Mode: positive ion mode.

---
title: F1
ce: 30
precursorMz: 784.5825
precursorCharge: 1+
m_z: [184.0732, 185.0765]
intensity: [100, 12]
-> Tentative composition C42H84NNaO8P+. Retention time: 11.2 min.

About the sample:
Species: Caenorhabditis elegans
Instrument: Thermo Orbitrap ID-X Tribrid
Material: whole worms (day 1 adults)
Time: day 1 adult
Method: positive mode lipidomics, C18
Genotype: wild type
Medium: NGM plates with OP50, 51 mM NaCl
This injection: sample source: C.Elegans tissue
Data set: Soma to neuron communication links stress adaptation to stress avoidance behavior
